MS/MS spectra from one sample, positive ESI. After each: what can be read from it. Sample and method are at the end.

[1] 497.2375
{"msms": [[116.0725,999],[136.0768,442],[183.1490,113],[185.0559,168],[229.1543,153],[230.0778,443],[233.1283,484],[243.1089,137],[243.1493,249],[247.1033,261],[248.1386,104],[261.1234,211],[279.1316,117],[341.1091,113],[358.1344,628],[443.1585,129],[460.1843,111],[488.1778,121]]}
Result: No confident match or formula. tR 5.2 min.

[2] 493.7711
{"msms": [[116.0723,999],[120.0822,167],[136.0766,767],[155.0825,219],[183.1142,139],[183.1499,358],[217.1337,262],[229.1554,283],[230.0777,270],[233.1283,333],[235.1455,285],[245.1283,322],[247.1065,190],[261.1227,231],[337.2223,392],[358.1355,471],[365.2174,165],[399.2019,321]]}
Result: By mass alone: 120.0822 C8H10N+, 116.0723 C5H10NO2+. tR 5.2 min.

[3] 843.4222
{"msms": [[169.1340,6,"C9H17N2O+"],[215.1401,15,"C10H19N2O3+"],[245.1156,6],[409.2093,5],[437.2037,11],[438.2062,5],[504.2764,7],[603.3463,52],[604.3489,17],[744.3525,54],[745.3583,21],[746.3532,5],[843.4220,999,"precursor"]]}
Result: Ion C38H60N8NaO12+, likely [M+Na]+ of C38H60N8O12; structure open. Another ion of the same compound would help confirm this. Confidence 0.83. tR 5.5 min.

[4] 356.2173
{"msms": [[98.0988,80],[129.0672,280,"C5H9N2O2+"],[132.1027,125,"C6H14NO2+"],[154.1603,739,"C10H20N+"],[155.1193,31],[155.1640,85],[169.1339,38],[183.1858,28],[197.1288,999,"C10H17N2O2+"],[197.1655,315,"C11H21N2O+"],[198.1317,88],[198.1697,29],[199.0869,73],[211.1800,258],[212.1855,55],[239.1749,85],[243.1707,649,"C12H23N2O3+"],[244.1727,95]]}
Result: Ion formula probably C17H30N3O5+. Confidence 0.66. tR 5.6 min.

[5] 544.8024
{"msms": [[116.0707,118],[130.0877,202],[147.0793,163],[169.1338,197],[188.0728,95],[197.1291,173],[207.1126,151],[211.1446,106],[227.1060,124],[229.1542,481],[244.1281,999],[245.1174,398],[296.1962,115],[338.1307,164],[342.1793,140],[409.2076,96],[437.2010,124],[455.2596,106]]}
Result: By mass alone: 130.0877 C6H12NO2+, 116.0707 C5H10NO2+. tR 5.6 min.

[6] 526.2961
{"msms": [[120.0821,196,"C8H10N+"],[130.0661,461,"C9H8N+"],[187.1076,93],[195.1137,137,"C10H15N2O2+"],[197.1645,342],[217.1330,119],[225.1596,198,"C10H19N5O+•"],[229.1557,334,"C11H21N2O3+"],[245.1138,999],[246.1180,259],[263.1371,77,"C9H19N4O5+"],[299.1029,96],[300.1726,134,"C17H22N3O2+"],[342.1802,465,"C14H24N5O5+"],[427.2679,209,"C19H35N6O5+ (loss of C4H5NO2)"],[455.2671,324],[472.2955,107,"C22H40N4O7+•"],[486.2721,85,"C20H36N7O7+ (loss of C3H4)"]]}
Result: Ion formula probably C23H40N7O7+. The call may need more than this one scan. Confidence 0.73. tR 5.7 min.
Ranked candidates for C23H39N7O7 [M+H]+: 11% NCCCCC(NC(=O)CNC(=O)C1CCCN1)C(=O)N1CCCC1C(=O)NC(CCC(N)=O)C(=O)O (in silico); 89% not listed

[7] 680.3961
{"msms": [[147.0769,96,"C5H11N2O3+"],[169.1342,98,"C9H17N2O+"],[183.1516,28],[197.1282,57],[211.1435,21],[227.1021,48],[229.1531,47],[241.1541,55],[244.1293,999],[245.1313,120],[338.2061,146,"C12H28N5O6+"],[339.2108,28],[440.2509,63],[622.0263,35]]}
Result: Ion C32H54N7O9+, likely [M+H]+ of C32H53N7O9; structure open. Confidence 0.83. tR 5.7 min.

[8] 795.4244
{"msms": [[197.1293,67,"C10H17N2O2+"],[203.1026,52],[213.0877,49,"C9H13N2O4+"],[215.1389,37],[225.1224,88],[230.1141,999,"C9H16N3O4+"],[231.1167,109],[326.1713,37],[329.1809,75],[354.1657,355],[355.1685,59],[439.2547,255],[440.2568,68],[459.1855,72],[467.2486,408],[468.2509,123],[566.3185,110],[567.3204,40]]}
Result: Ion C36H59N8O12+, likely [M+H]+ of C36H58N8O12; structure open. Confidence 0.79. tR 5.8 min.
Ranked candidates for C36H58N8O12 [M+H]+: 8% CCC(C)C(NC(=O)C(CCC(=O)O)NC(=O)C(CC(C)C)NC(=O)C1CCC(=O)N1)C(=O)NC(C(=O)N1CCCC1C(=O)NC(CC(N)=O)C(=O)O)C(C)C (in silico); 3% CCC(C)C(NC(=O)C1CCC(=O)N1)C(=O)NC(CCC(=O)O)C(=O)NC(C(=O)NC(C(=O)N1CCCC1C(=O)NC(CC(N)=O)C(=O)O)C(C)C)C(C)CC (in silico); 89% not listed

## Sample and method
Species: Cutibacterium acnes
Instrument: maXis
Preparation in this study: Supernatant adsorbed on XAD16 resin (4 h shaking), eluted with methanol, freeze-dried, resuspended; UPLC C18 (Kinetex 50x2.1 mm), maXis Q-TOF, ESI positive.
Setting: anaerobic culture
Medium: BHI liquid medium
Material: culture supernatant XAD16 extract
Treatment: monoculture
Method: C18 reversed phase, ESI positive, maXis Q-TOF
Strain: KPA171202
Project: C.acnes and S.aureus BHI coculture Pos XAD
